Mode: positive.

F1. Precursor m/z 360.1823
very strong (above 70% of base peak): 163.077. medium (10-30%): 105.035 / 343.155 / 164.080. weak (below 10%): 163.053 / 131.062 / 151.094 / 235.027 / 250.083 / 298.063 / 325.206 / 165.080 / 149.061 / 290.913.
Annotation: Best ion formula, uncertain: C20H26NO5+. A better scan would help confirm this. It comes off at 4.8 min.
Peaks:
- 105.035: C7H5O+
- 149.061: C9H9O2+
- 163.077: C10H11O2+ (C10H15NO3 lost)
- 343.155: C20H23O5+ (NH3 lost)

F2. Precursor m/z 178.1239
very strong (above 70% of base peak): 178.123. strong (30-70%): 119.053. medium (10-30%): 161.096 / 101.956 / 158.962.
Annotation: Best ion formula, uncertain: C11H16NO+. It comes off at 4.7 min.

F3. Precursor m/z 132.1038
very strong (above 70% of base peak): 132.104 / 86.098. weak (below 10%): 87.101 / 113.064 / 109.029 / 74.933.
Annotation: [M+H]+ of C6H13NO2; a weak lead is Leucine, CC(C)CC(N)C(=O)O or something close to it. Class: Carboxylic acids and derivatives. A better scan would help confirm this. It comes off at 4.9 min.
Peaks:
- 86.098: C5H12N+ (CH2O2 lost)
- 132.104: C6H14NO2+ (precursor)
Chance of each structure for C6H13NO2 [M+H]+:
- Leucine, CC(C)CC(N)C(=O)O (56%)
- Isoleucine, CCC(C)C(N)C(=O)O (6%)
- not listed (38%)

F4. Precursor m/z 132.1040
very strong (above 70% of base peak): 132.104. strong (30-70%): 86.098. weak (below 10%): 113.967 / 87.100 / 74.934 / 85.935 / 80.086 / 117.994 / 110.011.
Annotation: [M+H]+ of C6H13NO2; a weak lead is Leucine, CC(C)CC(N)C(=O)O or something close to it. A better scan would help confirm this. It comes off at 5.0 min.
Peaks:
- 86.098: C5H12N+ (CH2O2 lost)
- 132.104: C6H14NO2+ (precursor)
Chance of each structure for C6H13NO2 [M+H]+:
- Leucine, CC(C)CC(N)C(=O)O (52%)
- Isoleucine, CCC(C)C(N)C(=O)O (6%)
- not listed (42%)

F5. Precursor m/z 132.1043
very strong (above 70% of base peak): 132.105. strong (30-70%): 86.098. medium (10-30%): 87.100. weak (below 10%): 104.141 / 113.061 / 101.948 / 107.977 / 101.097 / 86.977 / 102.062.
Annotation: Losses from the precursor: CH2O2 to 86.098. Small ions: 86.098 C5H12N+. No formula scored well. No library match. It comes off at 5.5 min.

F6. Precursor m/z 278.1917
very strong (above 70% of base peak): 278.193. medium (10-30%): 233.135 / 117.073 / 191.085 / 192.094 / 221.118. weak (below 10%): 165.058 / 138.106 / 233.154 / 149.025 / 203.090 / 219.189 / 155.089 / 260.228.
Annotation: Best ion formula, uncertain: C20H24N+. It comes off at 5.6 min.

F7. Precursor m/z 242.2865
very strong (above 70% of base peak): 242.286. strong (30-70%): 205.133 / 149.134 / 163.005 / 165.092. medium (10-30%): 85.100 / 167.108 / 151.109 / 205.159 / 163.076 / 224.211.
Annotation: Best ion formula, uncertain: C16H36N+. Some main peaks are unassigned, so the spectrum may be mixed. It comes off at 5.9 min.

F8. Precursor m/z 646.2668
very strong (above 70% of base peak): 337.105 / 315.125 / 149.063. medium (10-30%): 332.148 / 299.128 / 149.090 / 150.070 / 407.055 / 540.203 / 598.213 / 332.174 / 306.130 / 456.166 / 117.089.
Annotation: [2M+NH4]+ of C18H18O5; best candidate, uncertain: Diethylene glycol dibenzoate, O=C(OCCOCCOC(=O)c1ccccc1)c1ccccc1. Another ion of the same compound would help confirm this. It comes off at 5.8 min.
Peaks:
- 299.128: C18H19O4+
- 306.130: C23H16N+
- 315.125: C18H19O5+
- 332.148: C25H18N+
- 332.174: C15H26NO7+
- 456.166: C24H26NO8+ (C12H14O2 lost)
- 540.203: C32H30NO7+ (C4H10O3 lost)
- 598.213: C34H32NO9+ (C2H8O lost)

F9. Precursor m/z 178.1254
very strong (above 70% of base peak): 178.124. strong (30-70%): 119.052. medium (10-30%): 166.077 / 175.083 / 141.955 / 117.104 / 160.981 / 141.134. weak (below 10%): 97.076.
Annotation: Losses from the precursor: C3H9N to 119.052. No formula scored well. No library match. It comes off at 5.7 min.

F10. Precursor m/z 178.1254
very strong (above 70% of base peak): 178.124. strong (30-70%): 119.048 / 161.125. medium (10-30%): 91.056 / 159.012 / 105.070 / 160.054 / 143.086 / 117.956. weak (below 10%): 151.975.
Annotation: Best ion formula, uncertain: C11H16NO+. A better scan would help confirm this. It comes off at 5.0 min.

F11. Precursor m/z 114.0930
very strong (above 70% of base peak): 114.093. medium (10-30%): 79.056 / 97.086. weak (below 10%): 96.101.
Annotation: Best ion formula, uncertain: C6H12NO+. It comes off at 4.7 min.
Peaks:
- 79.056: C6H7+ (H2O + NH3 lost)
- 114.093: C6H12NO+ (precursor)

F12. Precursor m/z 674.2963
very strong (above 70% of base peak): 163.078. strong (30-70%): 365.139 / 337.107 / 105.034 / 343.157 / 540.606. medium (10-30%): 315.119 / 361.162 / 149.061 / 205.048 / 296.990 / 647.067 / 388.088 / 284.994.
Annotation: Formula candidates: C31H49NO13P+, score 0.09. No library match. It comes off at 4.6 min.

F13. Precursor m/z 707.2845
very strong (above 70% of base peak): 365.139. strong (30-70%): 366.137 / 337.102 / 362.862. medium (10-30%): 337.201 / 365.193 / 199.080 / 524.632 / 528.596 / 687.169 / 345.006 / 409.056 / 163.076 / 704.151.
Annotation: [2M+Na]+ of C20H22O5; a weak lead is Di(propylene glycol) dibenzoate, CC(COCC(C)OC(=O)c1ccccc1)OC(=O)c1ccccc1 or something close to it. Another ion of the same compound would help confirm this. It comes off at 5.7 min.

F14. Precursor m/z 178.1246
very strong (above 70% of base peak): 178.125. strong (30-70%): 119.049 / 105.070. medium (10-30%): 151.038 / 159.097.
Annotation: Best ion formula, uncertain: C11H16NO+. It comes off at 4.9 min.
Peaks:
- 105.070: C8H9+ (C3H7NO lost)
- 119.049: C8H7O+ (C3H9N lost)
- 178.125: C11H16NO+ (precursor)

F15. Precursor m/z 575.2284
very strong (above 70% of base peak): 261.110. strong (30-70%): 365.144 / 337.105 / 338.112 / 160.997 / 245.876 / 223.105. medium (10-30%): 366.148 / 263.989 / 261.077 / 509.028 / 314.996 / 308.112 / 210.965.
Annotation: Best ion formula, uncertain: C31H36NaO9+. A better scan would help confirm this. It comes off at 4.4 min.
Peaks:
- 261.110: C13H18NaO4+
- 337.105: C18H18NaO5+
- 365.144: C22H21O5+

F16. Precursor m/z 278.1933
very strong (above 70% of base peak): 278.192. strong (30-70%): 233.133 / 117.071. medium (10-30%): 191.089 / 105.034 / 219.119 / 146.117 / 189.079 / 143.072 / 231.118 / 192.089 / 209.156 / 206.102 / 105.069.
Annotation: Best ion formula, uncertain: C20H24N+. It comes off at 5.0 min.

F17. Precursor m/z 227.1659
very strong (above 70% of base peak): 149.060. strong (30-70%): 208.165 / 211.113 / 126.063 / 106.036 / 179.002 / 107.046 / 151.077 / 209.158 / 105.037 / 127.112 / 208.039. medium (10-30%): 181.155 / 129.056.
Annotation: Best ion formula, uncertain: C13H23O3+. The call may need more than this one scan. Some main peaks are unassigned, so the spectrum may be mixed. It comes off at 4.4 min.

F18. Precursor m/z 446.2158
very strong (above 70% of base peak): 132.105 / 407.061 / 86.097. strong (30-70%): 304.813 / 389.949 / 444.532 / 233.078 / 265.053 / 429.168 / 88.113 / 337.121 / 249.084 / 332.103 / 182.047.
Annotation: Small ions: 132.105 C6H14NO2+, 88.113 C5H14N+, 86.097 C5H12N+. No formula scored well. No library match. It comes off at 4.5 min.

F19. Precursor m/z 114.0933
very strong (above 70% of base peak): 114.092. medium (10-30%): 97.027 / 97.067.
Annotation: Best ion formula, uncertain: C6H12NO+. A better scan would help confirm this. It comes off at 5.5 min.

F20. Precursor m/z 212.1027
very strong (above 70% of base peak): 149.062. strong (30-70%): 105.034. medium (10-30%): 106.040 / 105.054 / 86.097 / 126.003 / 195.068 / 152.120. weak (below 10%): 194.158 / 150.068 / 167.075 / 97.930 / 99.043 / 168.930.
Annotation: Small ions: 105.054 C4H9O3+, 86.097 C5H12N+. No formula scored well. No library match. It comes off at 4.6 min.

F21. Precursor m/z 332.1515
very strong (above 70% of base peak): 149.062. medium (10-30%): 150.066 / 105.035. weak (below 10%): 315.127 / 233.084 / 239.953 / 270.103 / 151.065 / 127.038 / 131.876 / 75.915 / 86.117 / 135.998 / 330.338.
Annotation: Best ion formula, uncertain: C18H22NO5+. A better scan would help confirm this. It comes off at 6.0 min.
Peaks:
- 105.035: C7H5O+
- 149.062: C9H9O2+ (C9H13NO3 lost)

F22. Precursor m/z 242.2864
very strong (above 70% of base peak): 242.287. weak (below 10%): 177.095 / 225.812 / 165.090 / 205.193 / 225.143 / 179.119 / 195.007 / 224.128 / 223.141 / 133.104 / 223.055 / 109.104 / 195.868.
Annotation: Best ion formula, uncertain: C16H36N+. It comes off at 5.9 min.

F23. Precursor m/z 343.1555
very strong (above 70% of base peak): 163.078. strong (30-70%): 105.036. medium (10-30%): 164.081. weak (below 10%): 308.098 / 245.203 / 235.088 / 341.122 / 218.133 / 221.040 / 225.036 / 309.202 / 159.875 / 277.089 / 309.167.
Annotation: Likely Di(propylene glycol) dibenzoate, CC(COCC(C)OC(=O)c1ccccc1)OC(=O)c1ccccc1 (C20H22O5, [M+H]+). A better scan would help confirm this. It comes off at 6.0 min.
Peaks:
- 163.078: C10H11O2+ (*CC(C)OC(=O)c1ccccc1)
- 277.089: C18H13O3+ (C2H10O2 lost)
Chance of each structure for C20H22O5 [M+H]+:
- Di(propylene glycol) dibenzoate, CC(COCC(C)OC(=O)c1ccccc1)OC(=O)c1ccccc1 (73%)
- 2-(2-benzoyloxypropoxy)propyl benzoate, CC(COC(=O)c1ccccc1)OCC(C)OC(=O)c1ccccc1 (4%)
- 3-(2-benzoyloxypropoxy)propyl benzoate, CC(COCCCOC(=O)c1ccccc1)OC(=O)c1ccccc1 (4%)
- not listed (19%)

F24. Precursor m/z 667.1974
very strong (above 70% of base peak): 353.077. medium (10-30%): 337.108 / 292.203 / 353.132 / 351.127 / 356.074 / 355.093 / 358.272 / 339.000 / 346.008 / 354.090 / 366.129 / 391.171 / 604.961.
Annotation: Formula candidates: C24H35N4O18+, score 0.14. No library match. It comes off at 5.2 min.

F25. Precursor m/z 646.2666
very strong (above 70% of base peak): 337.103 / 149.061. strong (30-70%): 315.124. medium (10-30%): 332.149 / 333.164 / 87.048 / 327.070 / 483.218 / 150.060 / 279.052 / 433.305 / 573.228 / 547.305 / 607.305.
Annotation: [2M+NH4]+ of C18H18O5; best candidate, uncertain: Diethylene glycol dibenzoate, O=C(OCCOCCOC(=O)c1ccccc1)c1ccccc1. Another ion of the same compound would help confirm this. It comes off at 5.7 min.
Peaks:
- 149.061: C9H9O2+
- 279.052: C13H11O7+
- 315.124: C18H19O5+
- 327.070: C21H11O4+
- 333.164: C26H21+
- 483.218: C31H31O5+ (C5H9NO5 lost)

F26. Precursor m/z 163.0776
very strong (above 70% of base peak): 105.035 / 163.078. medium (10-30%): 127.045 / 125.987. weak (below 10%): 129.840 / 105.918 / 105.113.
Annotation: Best ion formula, uncertain: C10H11O2+. It comes off at 4.8 min.
Peaks:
- 105.035: C7H5O+ (C3H6O lost)
- 163.078: C10H11O2+ (precursor)
Chance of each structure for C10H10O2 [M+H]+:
- Allyl benzoate, C=CCOC(=O)c1ccccc1 (25%)
- Benzoylacetone, CC(=O)CC(=O)c1ccccc1 (3%)
- not listed (72%)

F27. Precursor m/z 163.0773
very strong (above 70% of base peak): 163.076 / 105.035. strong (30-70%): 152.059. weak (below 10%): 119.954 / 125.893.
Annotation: Ion C10H11O2+, likely [M+H]+ of C10H10O2; structure open. A better scan would help confirm this. It comes off at 4.8 min.
Peaks:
- 105.035: C7H5O+ (C3H6O lost)
- 163.076: C10H11O2+ (precursor)
Chance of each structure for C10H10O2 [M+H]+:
- Benzoylacetone, CC(=O)CC(=O)c1ccccc1 (20%)
- Allyl benzoate, C=CCOC(=O)c1ccccc1 (10%)
- [6-(2-methoxyethenyl)cyclohexa-2,4-dien-1-ylidene]methanone, COC=CC1C=CC=CC1=C=O (7%)
- not listed (63%)

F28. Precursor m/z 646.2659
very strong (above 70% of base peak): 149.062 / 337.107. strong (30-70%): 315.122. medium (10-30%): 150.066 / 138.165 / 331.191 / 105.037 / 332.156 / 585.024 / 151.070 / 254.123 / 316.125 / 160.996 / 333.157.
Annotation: [2M+NH4]+ of C18H18O5; best candidate, uncertain: Diethylene glycol dibenzoate, O=C(OCCOCCOC(=O)c1ccccc1)c1ccccc1. Another ion of the same compound would help confirm this. It comes off at 5.8 min.
Peaks:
- 149.062: C9H9O2+
- 160.996: CH5O9+
- 315.122: C25H15+
- 331.191: C20H27O4+
- 332.156: C11H26NO10+
- 333.157: C15H25O8+

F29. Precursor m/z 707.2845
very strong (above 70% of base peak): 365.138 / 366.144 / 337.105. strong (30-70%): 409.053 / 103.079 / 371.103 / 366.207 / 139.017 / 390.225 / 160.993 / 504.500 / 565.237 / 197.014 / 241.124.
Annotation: Best ion formula, uncertain: C40H44NaO10+. Another ion of the same compound would help confirm this. It comes off at 5.0 min.
Peaks:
- 160.993: CH5O9+
- 371.103: C16H19O10+
- 409.053: C19H14NaO9+

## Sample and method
Species: Homo sapiens
Mass spectrometer: maXis
Study design: Skin and body-site metabolomes of human volunteers (surfers) sampled at several body sites. Each volunteer was swabbed at up to nine body sites, allowing comparison of metabolite profiles between body sites.
Preparation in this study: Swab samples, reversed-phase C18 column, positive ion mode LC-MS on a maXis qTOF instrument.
Method: C18 column, positive mode, maXis
Material: swab, eye
Study: Surferbiome Morocco
MassIVE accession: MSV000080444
